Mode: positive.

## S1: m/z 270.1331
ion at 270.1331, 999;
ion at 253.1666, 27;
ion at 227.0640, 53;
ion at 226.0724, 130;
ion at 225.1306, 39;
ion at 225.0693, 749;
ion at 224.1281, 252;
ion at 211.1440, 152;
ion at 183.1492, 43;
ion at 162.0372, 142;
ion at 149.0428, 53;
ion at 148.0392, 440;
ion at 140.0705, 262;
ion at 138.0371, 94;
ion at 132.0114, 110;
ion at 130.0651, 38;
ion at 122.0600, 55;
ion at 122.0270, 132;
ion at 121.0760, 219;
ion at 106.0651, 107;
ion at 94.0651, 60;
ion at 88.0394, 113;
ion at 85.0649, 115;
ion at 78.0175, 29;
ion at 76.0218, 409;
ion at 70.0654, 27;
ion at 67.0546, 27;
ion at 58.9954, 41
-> Losses from the precursor: CH2O2 to 224.1281. Tentative composition C13H20NO5+. This scan alone may not settle the call. Retention 0.9 min.

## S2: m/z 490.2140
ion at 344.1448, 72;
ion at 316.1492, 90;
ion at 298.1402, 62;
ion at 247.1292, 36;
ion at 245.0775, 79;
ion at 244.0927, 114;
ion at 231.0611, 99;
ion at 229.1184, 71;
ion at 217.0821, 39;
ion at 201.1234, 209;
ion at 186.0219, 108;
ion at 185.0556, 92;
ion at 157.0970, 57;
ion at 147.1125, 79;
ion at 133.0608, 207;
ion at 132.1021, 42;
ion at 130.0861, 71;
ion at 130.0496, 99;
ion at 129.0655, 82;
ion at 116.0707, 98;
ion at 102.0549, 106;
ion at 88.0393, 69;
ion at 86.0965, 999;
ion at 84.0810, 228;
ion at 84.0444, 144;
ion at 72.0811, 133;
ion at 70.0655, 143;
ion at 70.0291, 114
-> Likely formula C19H31N5O10 ([M+H]+, ion C19H32N5O10+). This scan alone may not settle the call. Estimated probability 0.85. Retention 0.9 min.

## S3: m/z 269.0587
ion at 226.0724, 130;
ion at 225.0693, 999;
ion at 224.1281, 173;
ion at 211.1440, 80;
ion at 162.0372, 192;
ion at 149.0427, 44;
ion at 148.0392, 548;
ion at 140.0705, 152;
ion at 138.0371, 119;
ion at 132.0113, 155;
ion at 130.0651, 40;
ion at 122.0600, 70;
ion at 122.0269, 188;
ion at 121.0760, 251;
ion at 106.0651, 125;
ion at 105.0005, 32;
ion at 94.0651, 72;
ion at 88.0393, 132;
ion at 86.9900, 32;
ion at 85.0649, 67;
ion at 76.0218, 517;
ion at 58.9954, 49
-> Losses from the precursor: CO2 to 225.0693. Fragment formulas: 225.0693 C10H13N2O2S+, 162.0372 C9H8NS+, 148.0392 C8H6NO2+, 122.0269 C3H8NO2S+, 121.0760 C7H9N2+, 76.0218 C2H6NS+. Likely formula C11H12N2O4S ([M+H]+, ion C11H13N2O4S+). Class: Carboxylic acids and derivatives. Estimated probability 0.90. Retention 1.0 min.

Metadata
Organism or sample type: Mus musculus
Instrument: Q Exactive
Preparation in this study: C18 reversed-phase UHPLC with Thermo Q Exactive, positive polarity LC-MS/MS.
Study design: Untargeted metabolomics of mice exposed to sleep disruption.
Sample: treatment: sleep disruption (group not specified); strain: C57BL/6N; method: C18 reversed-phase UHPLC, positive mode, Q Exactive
Project: ONR MouseStudy
Tags: Sleep disruption
